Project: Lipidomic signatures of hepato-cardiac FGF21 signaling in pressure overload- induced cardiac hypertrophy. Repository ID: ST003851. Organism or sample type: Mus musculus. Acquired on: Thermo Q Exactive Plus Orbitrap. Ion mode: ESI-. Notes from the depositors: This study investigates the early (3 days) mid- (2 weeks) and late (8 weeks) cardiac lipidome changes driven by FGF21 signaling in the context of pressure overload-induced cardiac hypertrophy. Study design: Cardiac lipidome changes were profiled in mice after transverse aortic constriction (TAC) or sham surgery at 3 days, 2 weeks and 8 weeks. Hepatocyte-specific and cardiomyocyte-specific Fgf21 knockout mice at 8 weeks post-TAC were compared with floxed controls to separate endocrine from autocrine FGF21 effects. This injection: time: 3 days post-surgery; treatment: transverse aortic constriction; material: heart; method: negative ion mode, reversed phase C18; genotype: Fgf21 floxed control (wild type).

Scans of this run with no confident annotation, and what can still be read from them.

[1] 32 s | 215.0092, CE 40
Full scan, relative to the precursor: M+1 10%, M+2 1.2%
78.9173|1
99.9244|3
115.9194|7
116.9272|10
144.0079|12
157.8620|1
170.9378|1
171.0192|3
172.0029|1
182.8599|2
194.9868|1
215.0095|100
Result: Likely inorganic or metal-containing ion. Confidence 0.80.

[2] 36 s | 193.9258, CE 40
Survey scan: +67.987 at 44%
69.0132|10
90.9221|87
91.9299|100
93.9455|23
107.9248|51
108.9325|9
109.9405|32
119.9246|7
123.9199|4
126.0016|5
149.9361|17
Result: Likely inorganic or metal-containing ion. Confidence 0.80.

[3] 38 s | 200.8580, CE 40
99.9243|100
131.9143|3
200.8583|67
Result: Likely inorganic or metal-containing ion. Confidence 0.80. The spectrum may be mixed.

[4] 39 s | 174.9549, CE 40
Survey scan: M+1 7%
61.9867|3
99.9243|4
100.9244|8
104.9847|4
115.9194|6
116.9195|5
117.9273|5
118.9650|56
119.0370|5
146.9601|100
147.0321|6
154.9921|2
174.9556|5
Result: Likely inorganic or metal-containing ion. Confidence 0.80.

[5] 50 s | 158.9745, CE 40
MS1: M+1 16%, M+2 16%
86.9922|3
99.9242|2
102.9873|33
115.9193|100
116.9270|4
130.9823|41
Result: Likely inorganic or metal-containing ion. Confidence 0.80.

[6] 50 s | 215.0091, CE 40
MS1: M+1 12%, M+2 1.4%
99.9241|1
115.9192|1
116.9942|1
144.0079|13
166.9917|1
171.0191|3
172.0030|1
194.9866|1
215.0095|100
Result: Likely metal adduct ion. Confidence 0.53.

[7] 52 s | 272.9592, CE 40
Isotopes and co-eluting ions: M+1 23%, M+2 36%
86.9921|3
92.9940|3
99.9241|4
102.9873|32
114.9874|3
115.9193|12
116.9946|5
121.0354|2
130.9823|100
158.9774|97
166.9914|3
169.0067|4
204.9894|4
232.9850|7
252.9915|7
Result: Likely inorganic or metal-containing ion. Confidence 0.80.

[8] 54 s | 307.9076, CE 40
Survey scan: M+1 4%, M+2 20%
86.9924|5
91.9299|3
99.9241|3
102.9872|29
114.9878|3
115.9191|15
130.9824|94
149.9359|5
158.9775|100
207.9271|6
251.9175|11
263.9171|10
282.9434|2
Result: Likely inorganic or metal-containing ion. Confidence 0.80.

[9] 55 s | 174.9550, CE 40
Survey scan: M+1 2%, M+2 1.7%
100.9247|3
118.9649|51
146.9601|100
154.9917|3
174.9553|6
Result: Likely inorganic or metal-containing ion. A better scan would help confirm this. Confidence 0.78.

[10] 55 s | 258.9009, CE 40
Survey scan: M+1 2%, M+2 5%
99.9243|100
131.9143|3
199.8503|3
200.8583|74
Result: Likely inorganic or metal-containing ion. Confidence 0.80.

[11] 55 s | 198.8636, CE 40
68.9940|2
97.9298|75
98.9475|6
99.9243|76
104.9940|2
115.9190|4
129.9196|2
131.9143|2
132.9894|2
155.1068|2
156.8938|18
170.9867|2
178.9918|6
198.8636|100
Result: Likely inorganic or metal-containing ion. Confidence 0.80.

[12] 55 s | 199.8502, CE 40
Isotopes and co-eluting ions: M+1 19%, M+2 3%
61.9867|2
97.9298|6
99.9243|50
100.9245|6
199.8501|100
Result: Likely inorganic or metal-containing ion. Confidence 0.80.

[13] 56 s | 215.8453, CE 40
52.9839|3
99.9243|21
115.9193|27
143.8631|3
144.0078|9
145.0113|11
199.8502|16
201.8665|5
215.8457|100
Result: Likely inorganic or metal-containing ion. Confidence 0.80.

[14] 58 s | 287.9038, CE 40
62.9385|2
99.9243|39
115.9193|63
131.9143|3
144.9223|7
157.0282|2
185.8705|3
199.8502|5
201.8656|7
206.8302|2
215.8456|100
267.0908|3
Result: Likely inorganic or metal-containing ion. Confidence 0.80.

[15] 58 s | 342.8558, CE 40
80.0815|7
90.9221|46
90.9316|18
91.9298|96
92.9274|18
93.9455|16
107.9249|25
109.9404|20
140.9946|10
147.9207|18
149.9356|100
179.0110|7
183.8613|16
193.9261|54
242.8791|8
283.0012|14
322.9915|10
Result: Likely inorganic or metal-containing ion. Confidence 0.80.

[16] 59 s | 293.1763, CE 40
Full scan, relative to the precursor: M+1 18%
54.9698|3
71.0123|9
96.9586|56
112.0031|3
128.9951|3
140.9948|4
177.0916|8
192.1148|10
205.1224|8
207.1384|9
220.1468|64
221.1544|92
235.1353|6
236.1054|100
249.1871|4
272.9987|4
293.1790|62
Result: Ranked ion formulas (unconfirmed): C17H25O4-, score 0.93. Under C17H25O4-: assigned ions: 221.1544 C14H21O2-, 207.1384 C13H19O2-, 205.1224 C13H17O2-, 177.0916 C11H13O2-.
